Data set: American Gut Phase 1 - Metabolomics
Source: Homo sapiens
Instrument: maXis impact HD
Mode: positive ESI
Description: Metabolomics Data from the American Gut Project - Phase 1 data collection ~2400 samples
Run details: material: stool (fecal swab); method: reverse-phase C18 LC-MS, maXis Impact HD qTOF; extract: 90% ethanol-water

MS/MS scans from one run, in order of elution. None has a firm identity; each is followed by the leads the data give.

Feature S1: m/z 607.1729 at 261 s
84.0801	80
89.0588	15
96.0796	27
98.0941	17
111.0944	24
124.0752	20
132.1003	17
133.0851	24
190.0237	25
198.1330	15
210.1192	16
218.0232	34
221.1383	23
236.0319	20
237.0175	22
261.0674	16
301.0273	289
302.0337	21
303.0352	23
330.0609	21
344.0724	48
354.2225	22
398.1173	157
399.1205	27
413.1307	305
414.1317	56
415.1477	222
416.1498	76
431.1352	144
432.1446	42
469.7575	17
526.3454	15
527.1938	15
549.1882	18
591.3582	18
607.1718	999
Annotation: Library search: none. No formula scored well. By mass alone: 133.0851 C6H13O3+, 124.0752 C7H10NO+, 84.0801 C5H10N+. Commonly read as 84.0801 (lysine or pipecolate immonium), though other structures fit.

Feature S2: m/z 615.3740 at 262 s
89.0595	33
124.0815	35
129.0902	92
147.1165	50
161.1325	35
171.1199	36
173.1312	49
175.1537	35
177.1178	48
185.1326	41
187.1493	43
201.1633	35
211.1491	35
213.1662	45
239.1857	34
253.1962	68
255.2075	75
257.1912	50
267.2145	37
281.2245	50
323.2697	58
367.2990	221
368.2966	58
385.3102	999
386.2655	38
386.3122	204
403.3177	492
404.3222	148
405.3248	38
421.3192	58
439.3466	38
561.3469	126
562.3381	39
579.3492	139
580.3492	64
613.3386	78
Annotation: Peaks explained: 579.3492 C32H51O9+, 403.3177 C26H43O3+, 147.1165 C11H15+, 129.0902 C7H13O2+. Likely formula C32H54O11 ([M+H]+, ion C32H55O11+).

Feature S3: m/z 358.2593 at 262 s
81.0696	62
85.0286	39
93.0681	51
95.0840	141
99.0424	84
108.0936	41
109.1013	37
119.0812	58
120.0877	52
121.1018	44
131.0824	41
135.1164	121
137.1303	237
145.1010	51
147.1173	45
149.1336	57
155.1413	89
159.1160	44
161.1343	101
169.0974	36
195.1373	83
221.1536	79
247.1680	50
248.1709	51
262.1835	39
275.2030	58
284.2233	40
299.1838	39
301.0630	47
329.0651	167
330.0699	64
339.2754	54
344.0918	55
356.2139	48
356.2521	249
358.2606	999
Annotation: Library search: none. No formula scored well. Neutral losses: C3H9N to 299.1838. By mass alone: 145.1010 C11H13+, 135.1164 C10H15+, 119.0812 C4H11N2O2+, 109.1013 C8H13+, 85.0286 C4H5O2+, 81.0696 C6H9+.

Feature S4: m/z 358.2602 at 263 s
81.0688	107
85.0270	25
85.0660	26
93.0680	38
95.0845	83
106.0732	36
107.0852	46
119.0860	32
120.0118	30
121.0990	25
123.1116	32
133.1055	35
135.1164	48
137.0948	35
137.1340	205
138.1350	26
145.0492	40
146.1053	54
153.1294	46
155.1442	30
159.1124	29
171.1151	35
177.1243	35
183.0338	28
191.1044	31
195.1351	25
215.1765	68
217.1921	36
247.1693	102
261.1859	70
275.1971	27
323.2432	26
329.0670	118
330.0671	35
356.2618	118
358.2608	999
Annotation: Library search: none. No formula scored well. By mass alone: 145.0492 C6H9O4+, 135.1164 C10H15+, 107.0852 C8H11+.

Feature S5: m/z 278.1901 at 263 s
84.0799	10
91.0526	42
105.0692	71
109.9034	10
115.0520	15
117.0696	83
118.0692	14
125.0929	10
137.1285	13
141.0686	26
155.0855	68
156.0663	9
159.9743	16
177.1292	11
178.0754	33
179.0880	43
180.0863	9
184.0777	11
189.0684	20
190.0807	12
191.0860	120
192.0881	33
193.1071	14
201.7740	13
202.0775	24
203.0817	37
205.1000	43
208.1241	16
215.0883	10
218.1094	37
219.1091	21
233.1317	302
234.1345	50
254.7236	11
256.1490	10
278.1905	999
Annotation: Ion formula C20H24N+; adduct and structure open. A better scan would help confirm this. Confidence 0.97.

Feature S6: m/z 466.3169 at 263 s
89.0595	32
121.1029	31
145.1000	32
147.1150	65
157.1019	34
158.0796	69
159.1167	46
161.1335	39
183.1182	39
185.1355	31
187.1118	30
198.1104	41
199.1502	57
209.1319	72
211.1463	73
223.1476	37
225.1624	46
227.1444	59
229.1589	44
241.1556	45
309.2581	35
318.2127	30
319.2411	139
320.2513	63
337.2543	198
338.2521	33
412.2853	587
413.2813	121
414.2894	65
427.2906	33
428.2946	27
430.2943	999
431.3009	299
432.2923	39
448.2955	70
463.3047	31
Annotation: Likely formula C26H43NO6 ([M+H]+, ion C26H44NO6+). A better scan would help confirm this. Confidence 0.71.

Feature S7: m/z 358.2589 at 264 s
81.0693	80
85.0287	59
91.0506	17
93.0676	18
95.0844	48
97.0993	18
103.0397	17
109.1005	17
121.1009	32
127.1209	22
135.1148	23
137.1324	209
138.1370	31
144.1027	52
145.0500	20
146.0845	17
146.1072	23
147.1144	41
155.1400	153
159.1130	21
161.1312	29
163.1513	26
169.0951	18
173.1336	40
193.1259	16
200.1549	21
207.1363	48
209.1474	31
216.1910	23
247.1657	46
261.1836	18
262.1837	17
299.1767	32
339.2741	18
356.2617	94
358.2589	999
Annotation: Fragments: 137.1324 C10H17+, 81.0693 C6H9+. Best ion formula, uncertain: C19H36NO5+.

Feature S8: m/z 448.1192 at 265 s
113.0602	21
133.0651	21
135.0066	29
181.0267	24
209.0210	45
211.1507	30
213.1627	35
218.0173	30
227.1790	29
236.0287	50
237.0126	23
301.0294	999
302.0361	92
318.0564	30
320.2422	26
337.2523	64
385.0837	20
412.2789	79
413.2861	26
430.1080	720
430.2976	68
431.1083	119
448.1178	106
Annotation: Main product ions: 430.1080 C17H18F6NO5+, 301.0294 C11H7F6O3+, 209.0210 C11H4F3O+. Best ion formula, uncertain: C17H20F6NO6+. Confidence 0.57.

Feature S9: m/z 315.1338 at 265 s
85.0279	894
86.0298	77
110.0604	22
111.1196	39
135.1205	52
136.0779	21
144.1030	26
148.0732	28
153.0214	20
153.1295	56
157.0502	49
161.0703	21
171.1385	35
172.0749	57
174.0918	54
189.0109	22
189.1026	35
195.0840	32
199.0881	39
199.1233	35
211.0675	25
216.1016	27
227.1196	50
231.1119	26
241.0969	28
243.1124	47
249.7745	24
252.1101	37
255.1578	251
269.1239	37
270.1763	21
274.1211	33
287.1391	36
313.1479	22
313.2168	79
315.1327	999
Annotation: Fragments: 243.1124 C14H15N2O2+, 172.0749 C11H10NO+, 85.0279 C4H5O2+. Best ion formula, uncertain: C17H19N2O4+. Confidence 0.81.

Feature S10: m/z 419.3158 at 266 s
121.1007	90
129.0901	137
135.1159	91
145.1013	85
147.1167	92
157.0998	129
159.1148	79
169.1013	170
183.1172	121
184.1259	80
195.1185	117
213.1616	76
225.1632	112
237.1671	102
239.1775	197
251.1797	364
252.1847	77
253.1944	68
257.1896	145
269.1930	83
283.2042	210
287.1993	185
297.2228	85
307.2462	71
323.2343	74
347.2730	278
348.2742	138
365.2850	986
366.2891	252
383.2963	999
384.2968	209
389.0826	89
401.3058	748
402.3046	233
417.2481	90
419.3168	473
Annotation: Ion formula C26H43O4+; adduct and structure open. A better scan would help confirm this.

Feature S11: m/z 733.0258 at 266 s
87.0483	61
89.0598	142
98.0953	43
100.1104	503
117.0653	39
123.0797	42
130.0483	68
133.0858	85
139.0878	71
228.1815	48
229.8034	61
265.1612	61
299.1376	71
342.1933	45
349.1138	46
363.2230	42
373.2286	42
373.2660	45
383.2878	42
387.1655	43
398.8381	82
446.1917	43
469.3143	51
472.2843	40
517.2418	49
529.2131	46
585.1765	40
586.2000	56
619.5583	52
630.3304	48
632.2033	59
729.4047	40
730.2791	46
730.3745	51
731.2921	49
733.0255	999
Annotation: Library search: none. No formula scored well. By mass alone: 133.0858 C6H13O3+, 123.0797 C8H11O+, 117.0653 C4H9N2O2+, 89.0598 C4H9O2+. Commonly read as 133.0858 (polyethylene glycol unit), 89.0598 (polyethylene glycol unit), though other structures fit.

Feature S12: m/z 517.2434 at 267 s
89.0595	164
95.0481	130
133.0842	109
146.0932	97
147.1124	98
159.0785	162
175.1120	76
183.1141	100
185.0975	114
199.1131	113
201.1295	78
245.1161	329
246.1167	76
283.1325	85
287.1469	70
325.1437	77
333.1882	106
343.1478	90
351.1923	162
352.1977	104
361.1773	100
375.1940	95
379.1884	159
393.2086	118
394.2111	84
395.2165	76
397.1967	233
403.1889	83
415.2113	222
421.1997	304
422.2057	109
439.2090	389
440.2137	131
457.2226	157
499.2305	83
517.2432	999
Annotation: Assigned ions: 439.2090 C26H31O6+, 421.1997 C26H29O5+, 245.1161 C15H17O3+. Likely formula C28H36O9 ([M+H]+, ion C28H37O9+).

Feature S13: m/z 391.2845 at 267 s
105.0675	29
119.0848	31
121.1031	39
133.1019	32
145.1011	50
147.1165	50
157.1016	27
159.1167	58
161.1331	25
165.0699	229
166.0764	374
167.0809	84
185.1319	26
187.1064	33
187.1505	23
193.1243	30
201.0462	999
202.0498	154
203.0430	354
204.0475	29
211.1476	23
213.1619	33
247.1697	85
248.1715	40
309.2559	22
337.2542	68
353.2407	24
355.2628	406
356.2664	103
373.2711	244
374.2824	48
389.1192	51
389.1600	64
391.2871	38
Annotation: Ion formula C24H39O4+; adduct and structure open. A better scan would help confirm this. Much of the strong signal is not assigned to this ion.

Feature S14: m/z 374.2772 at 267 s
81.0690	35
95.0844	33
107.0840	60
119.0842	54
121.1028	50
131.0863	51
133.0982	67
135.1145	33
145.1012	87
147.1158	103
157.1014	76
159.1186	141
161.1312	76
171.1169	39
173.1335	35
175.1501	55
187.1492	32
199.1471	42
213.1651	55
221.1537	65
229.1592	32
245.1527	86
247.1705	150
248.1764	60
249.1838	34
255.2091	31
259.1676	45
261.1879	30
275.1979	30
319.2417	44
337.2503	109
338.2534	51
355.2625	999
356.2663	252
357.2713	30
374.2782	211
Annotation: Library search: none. No formula scored well. By mass alone: 147.1158 C11H15+, 145.1012 C11H13+.

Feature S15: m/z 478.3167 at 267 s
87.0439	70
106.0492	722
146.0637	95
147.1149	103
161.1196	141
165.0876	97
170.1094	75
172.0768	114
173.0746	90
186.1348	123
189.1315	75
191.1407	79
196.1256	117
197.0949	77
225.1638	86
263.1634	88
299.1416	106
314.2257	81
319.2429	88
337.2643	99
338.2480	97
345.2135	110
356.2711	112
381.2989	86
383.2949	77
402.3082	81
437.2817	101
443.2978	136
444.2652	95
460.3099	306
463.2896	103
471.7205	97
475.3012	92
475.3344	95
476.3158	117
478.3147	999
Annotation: Fragment formulas: 263.1634 C16H23O3+, 106.0492 C3H8NO3+. Ion formula C27H44NO6+; adduct and structure open.

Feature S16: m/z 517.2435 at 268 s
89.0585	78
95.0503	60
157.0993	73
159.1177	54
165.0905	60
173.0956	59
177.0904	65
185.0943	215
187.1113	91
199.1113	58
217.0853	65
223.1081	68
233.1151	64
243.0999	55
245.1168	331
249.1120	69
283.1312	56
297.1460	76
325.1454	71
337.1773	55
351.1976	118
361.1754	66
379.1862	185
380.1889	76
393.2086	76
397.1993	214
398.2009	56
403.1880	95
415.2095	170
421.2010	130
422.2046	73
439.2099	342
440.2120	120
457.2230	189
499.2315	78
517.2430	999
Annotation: Fragment formulas: 439.2099 C26H31O6+, 397.1993 C24H29O5+, 245.1168 C15H17O3+. Likely formula C28H36O9 ([M+H]+, ion C28H37O9+).
